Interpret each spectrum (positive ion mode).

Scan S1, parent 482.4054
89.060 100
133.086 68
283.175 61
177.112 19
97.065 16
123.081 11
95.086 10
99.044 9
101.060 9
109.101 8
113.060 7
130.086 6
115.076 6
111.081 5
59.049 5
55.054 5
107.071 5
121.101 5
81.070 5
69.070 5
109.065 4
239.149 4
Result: Likely formula C25H52O7 ([M+NH4]+, ion C25H56NO7+). RT 755 s.
Fragment ions: 55.054 C4H7+ | 59.049 C3H7O+ | 69.070 C5H9+ | 81.070 C6H9+ | 95.086 C7H11+ | 97.065 C6H9O+ | 99.044 C5H7O2+ | 101.060 C5H9O2+ | 107.071 C4H11O3+ | 109.065 C7H9O+ | 109.101 C8H13+ | 111.081 C7H11O+ | 113.060 C6H9O2+ | 115.076 C6H11O2+ | 239.149 C10H23O6+ | 283.175 C12H27O7+
Possible structures for C25H52O7 [M+NH4]+ (probability): CCCCCCCCCCCCCOCCOCCOCCOCCOCCOCCO (0.13) | CCCCCCCCCCCC(C)OCCOCCOCCOCCOCCOCCO (in silico) (0.07) | other (0.80)

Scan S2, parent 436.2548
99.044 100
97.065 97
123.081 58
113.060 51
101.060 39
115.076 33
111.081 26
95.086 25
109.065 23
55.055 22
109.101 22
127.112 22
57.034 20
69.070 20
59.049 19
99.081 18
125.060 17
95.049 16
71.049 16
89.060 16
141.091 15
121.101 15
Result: Likely formula C20H34O9 ([M+NH4]+, ion C20H38NO9+). RT 756 s.
Fragment ions: 55.055 C4H7+ | 57.034 C3H5O+ | 59.049 C3H7O+ | 69.070 C5H9+ | 71.049 C4H7O+ | 89.060 C4H9O2+ | 95.049 C6H7O+ | 95.086 C7H11+ | 97.065 C6H9O+ | 99.044 C5H7O2+ | 99.081 C6H11O+ | 101.060 C5H9O2+ | 109.065 C7H9O+ | 109.101 C8H13+ | 111.081 C7H11O+ | 113.060 C6H9O2+ | 115.076 C6H11O2+ | 125.060 C7H9O2+ | 127.112 C8H15O+ | 141.091 C8H13O2+

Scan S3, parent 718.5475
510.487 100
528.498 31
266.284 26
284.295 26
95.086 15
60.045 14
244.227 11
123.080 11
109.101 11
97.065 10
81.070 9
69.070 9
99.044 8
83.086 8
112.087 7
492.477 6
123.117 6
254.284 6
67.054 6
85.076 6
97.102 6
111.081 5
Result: Likely formula C39H75NO10 ([M+H]+, ion C39H76NO10+). Class: Sphingolipids. RT 757 s.
Fragment ions: 60.045 C2H6NO+ | 67.054 C5H7+ | 69.070 C5H9+ | 81.070 C6H9+ | 83.086 C6H11+ | 95.086 C7H11+ | 97.065 C6H9O+ | 97.102 C7H13+ | 99.044 C5H7O2+ | 109.101 C8H13+ | 111.081 C7H11O+ | 123.117 C9H15+ | 244.227 C14H30NO2+ | 254.284 C17H36N+ | 266.284 C18H36N+ | 284.295 C18H38NO+ | 492.477 C32H62NO2+ | 510.487 C32H64NO3+ | 528.498 C32H66NO4+
Possible structures for C39H75NO10 [M+H]+ (probability): CCCCCCCCCCCCCCCC(O)C(COC1OC(C(=O)OC)C(O)C(O)C1O)NC(=O)C(O)CCCCCCCCCCCC (0.16) | other (0.84)

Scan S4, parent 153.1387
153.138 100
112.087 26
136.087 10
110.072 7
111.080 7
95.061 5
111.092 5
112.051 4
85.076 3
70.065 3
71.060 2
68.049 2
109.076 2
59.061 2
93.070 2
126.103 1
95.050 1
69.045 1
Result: Ion formula probably C9H17N2+. RT 758 s.

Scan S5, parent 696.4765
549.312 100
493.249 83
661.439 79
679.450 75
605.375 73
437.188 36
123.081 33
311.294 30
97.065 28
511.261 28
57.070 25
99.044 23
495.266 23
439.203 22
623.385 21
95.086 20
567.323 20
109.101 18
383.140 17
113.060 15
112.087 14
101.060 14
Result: Losses from the precursor: NH3 to 679.450, H2O + NH3 to 661.439. By mass alone: 113.060 C6H9O2+, 112.087 C5H10N3+, 109.101 C8H13+, 101.060 C5H9O2+, 99.044 C5H7O2+, 97.065 C6H9O+, 95.086 C7H11+, 57.070 C4H9+. No formula scored well. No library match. RT 758 s.

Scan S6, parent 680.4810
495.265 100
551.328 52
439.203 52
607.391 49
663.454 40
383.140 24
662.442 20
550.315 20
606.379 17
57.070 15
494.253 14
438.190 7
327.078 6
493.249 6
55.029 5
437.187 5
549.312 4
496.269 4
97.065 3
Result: [M+NH4]+ of C42H63O4P, probably Tris(2,4-di-tert-butylphenyl)phosphate, CC(C)(C)c1ccc(OP(=O)(Oc2ccc(C(C)(C)C)cc2C(C)(C)C)Oc2ccc(C(C)(C)C)cc2C(C)(C)C)c(C(C)(C)C)c1. Class: Organic phosphoric acids and derivatives. RT 759 s.
Fragment ions: 57.070 C4H9+ from *C(C)(C)C | 327.078 C18H16O4P+ | 383.140 C22H24O4P+ | 439.203 C26H32O4P+ | 495.265 C30H40O4P+ | 551.328 C34H48O4P+ | 607.391 C38H56O4P+ | 663.454 C42H64O4P+
Possible structures for C42H63O4P [M+NH4]+ (probability): Tris(2,4-di-tert-butylphenyl)phosphate, CC(C)(C)c1ccc(OP(=O)(Oc2ccc(C(C)(C)C)cc2C(C)(C)C)Oc2ccc(C(C)(C)C)cc2C(C)(C)C)c(C(C)(C)C)c1 (0.82) | other (0.18)

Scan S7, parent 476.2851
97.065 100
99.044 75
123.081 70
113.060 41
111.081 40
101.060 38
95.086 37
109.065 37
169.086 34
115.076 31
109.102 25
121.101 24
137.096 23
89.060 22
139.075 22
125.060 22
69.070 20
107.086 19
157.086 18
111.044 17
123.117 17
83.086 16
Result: Ion formula probably C23H42NO9+. RT 759 s.
Fragment ions: 69.070 C5H9+ | 83.086 C6H11+ | 89.060 C4H9O2+ | 95.086 C7H11+ | 97.065 C6H9O+ | 99.044 C5H7O2+ | 101.060 C5H9O2+ | 107.086 C8H11+ | 109.065 C7H9O+ | 109.102 C8H13+ | 111.044 C6H7O2+ | 111.081 C7H11O+ | 113.060 C6H9O2+ | 115.076 C6H11O2+ | 123.117 C9H15+ | 125.060 C7H9O2+ | 137.096 C9H13O+ | 139.075 C8H11O2+ | 157.086 C8H13O3+ | 169.086 C9H13O3+

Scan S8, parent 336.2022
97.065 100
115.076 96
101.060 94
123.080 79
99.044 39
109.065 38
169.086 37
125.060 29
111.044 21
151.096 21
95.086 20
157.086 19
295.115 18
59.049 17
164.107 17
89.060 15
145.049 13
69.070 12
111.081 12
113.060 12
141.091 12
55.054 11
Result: Likely formula C15H26O7 ([M+NH4]+, ion C15H30NO7+). RT 759 s.
Fragment ions: 55.054 C4H7+ | 59.049 C3H7O+ | 69.070 C5H9+ | 89.060 C4H9O2+ | 95.086 C7H11+ | 97.065 C6H9O+ | 99.044 C5H7O2+ | 101.060 C5H9O2+ | 109.065 C7H9O+ | 111.044 C6H7O2+ | 111.081 C7H11O+ | 113.060 C6H9O2+ | 115.076 C6H11O2+ | 125.060 C7H9O2+ | 141.091 C8H13O2+ | 145.049 C6H9O4+ | 151.096 C6H15O4+ | 157.086 C8H13O3+ | 164.107 C10H14NO+ | 169.086 C9H13O3+

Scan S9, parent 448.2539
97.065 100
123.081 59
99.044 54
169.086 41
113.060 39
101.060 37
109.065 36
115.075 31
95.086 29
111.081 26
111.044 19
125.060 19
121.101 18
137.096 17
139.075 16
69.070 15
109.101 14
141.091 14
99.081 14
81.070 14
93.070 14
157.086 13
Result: Ion formula probably C21H38NO9+. This ion alone may not settle the call. RT 760 s.
Fragment ions: 69.070 C5H9+ | 81.070 C6H9+ | 93.070 C7H9+ | 95.086 C7H11+ | 97.065 C6H9O+ | 99.044 C5H7O2+ | 99.081 C6H11O+ | 101.060 C5H9O2+ | 109.065 C7H9O+ | 109.101 C8H13+ | 111.044 C6H7O2+ | 111.081 C7H11O+ | 113.060 C6H9O2+ | 115.075 C6H11O2+ | 125.060 C7H9O2+ | 137.096 C9H13O+ | 139.075 C8H11O2+ | 141.091 C8H13O2+ | 157.086 C8H13O3+ | 169.086 C9H13O3+

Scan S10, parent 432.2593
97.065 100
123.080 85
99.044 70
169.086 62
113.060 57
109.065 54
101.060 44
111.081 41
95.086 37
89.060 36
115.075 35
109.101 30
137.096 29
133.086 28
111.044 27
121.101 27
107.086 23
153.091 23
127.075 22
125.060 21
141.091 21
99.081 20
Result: Likely formula C21H34O8 ([M+NH4]+, ion C21H38NO8+). RT 760 s.
Fragment ions: 89.060 C4H9O2+ | 95.086 C7H11+ | 97.065 C6H9O+ | 99.044 C5H7O2+ | 99.081 C6H11O+ | 101.060 C5H9O2+ | 107.086 C8H11+ | 109.065 C7H9O+ | 109.101 C8H13+ | 111.044 C6H7O2+ | 111.081 C7H11O+ | 113.060 C6H9O2+ | 115.075 C6H11O2+ | 125.060 C7H9O2+ | 127.075 C7H11O2+ | 133.086 C6H13O3+ | 137.096 C9H13O+ | 141.091 C8H13O2+ | 153.091 C9H13O2+ | 169.086 C9H13O3+

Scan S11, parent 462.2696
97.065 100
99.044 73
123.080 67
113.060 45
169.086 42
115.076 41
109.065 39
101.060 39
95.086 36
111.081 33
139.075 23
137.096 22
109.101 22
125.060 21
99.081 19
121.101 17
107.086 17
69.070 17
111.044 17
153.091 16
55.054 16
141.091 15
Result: Formula candidates: C22H40NO9+ (100% of fragment height). Top candidate: [M+NH4]+ of C22H36O9. If C22H40NO9+: fragment formulas: 169.086 C9H13O3+, 153.091 C9H13O2+, 141.091 C8H13O2+, 139.075 C8H11O2+, 137.096 C9H13O+, 125.060 C7H9O2+, 115.076 C6H11O2+, 113.060 C6H9O2+, 111.081 C7H11O+, 111.044 C6H7O2+, 109.101 C8H13+, 109.065 C7H9O+, 107.086 C8H11+, 101.060 C5H9O2+, 99.081 C6H11O+, 99.044 C5H7O2+, 97.065 C6H9O+, 95.086 C7H11+, 69.070 C5H9+, 55.054 C4H7+. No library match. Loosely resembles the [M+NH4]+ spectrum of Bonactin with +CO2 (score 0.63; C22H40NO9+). RT 761 s.

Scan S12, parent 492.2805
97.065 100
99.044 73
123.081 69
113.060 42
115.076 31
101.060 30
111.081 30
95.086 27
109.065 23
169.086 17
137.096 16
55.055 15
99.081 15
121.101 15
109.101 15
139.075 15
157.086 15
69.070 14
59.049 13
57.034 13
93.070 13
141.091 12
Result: Ion formula probably C23H42NO10+. This spectrum alone may not be enough to confirm it. RT 761 s.
Fragment ions: 55.055 C4H7+ | 57.034 C3H5O+ | 59.049 C3H7O+ | 69.070 C5H9+ | 93.070 C7H9+ | 95.086 C7H11+ | 97.065 C6H9O+ | 99.044 C5H7O2+ | 99.081 C6H11O+ | 101.060 C5H9O2+ | 109.065 C7H9O+ | 109.101 C8H13+ | 111.081 C7H11O+ | 113.060 C6H9O2+ | 115.076 C6H11O2+ | 137.096 C9H13O+ | 139.075 C8H11O2+ | 141.091 C8H13O2+ | 157.086 C8H13O3+ | 169.086 C9H13O3+

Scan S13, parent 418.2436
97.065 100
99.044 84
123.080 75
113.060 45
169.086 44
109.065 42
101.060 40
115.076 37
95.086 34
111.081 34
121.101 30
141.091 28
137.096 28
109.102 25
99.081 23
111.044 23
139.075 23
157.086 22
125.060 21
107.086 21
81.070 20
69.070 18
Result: Ion formula probably C20H36NO8+. RT 762 s.
Fragment ions: 69.070 C5H9+ | 81.070 C6H9+ | 95.086 C7H11+ | 97.065 C6H9O+ | 99.044 C5H7O2+ | 99.081 C6H11O+ | 101.060 C5H9O2+ | 107.086 C8H11+ | 109.065 C7H9O+ | 109.102 C8H13+ | 111.044 C6H7O2+ | 111.081 C7H11O+ | 113.060 C6H9O2+ | 115.076 C6H11O2+ | 125.060 C7H9O2+ | 137.096 C9H13O+ | 139.075 C8H11O2+ | 141.091 C8H13O2+ | 157.086 C8H13O3+ | 169.086 C9H13O3+

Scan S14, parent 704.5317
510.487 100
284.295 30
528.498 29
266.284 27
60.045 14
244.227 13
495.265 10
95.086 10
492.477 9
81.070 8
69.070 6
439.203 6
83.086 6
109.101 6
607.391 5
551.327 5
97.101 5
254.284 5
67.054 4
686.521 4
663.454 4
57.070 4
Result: [M+H]+ of C38H73NO10; a weak lead is Alpha-Galactouronosylceramide II, CCCCCCCCCCCCCCCC(O)C(COC1OC(C(=O)O)C(O)C(O)C1O)NC(=O)C(O)CCCCCCCCCCCC or something close to it. Class: Sphingolipids. RT 762 s.
Fragment ions: 60.045 C2H6NO+ | 67.054 C5H7+ | 69.070 C5H9+ | 81.070 C6H9+ | 83.086 C6H11+ | 95.086 C7H11+ | 97.101 C7H13+ | 109.101 C8H13+ | 244.227 C14H30NO2+ | 254.284 C17H36N+ | 266.284 C18H36N+ | 284.295 C18H38NO+ | 492.477 C32H62NO2+ | 510.487 C32H64NO3+ | 528.498 C32H66NO4+ | 686.521 C38H72NO9+
Possible structures for C38H73NO10 [M+H]+ (probability): Alpha-Galactouronosylceramide II, CCCCCCCCCCCCCCCC(O)C(COC1OC(C(=O)O)C(O)C(O)C1O)NC(=O)C(O)CCCCCCCCCCCC (0.65) | other (0.35)

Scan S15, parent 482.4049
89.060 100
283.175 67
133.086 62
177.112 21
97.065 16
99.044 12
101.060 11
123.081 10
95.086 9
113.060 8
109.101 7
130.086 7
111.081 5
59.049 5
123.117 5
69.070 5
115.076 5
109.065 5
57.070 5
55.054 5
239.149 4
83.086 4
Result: Likely formula C25H52O7 ([M+NH4]+, ion C25H56NO7+). RT 763 s.
Fragment ions: 55.054 C4H7+ | 57.070 C4H9+ | 59.049 C3H7O+ | 69.070 C5H9+ | 83.086 C6H11+ | 95.086 C7H11+ | 97.065 C6H9O+ | 99.044 C5H7O2+ | 101.060 C5H9O2+ | 109.065 C7H9O+ | 109.101 C8H13+ | 111.081 C7H11O+ | 113.060 C6H9O2+ | 115.076 C6H11O2+ | 123.117 C9H15+ | 239.149 C10H23O6+ | 283.175 C12H27O7+
Possible structures for C25H52O7 [M+NH4]+ (probability): CCCCCCCCCCCCCOCCOCCOCCOCCOCCOCCO (0.13) | CCCCCCCCCCCC(C)OCCOCCOCCOCCOCCOCCO (in silico) (0.07) | other (0.80)

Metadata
Listed for the study as a whole: environmental samples, Synechococcus
MS platform: Q Exactive
Material: marine DOM extract with 15 ug/mL algae extract added
Method: positive mode, Q Exactive, MS2 DDA
Title: DOM LCMS Interlab Ring Trial - Lab 2
Tags: Interlab DOM LCMS ring trial
Accession: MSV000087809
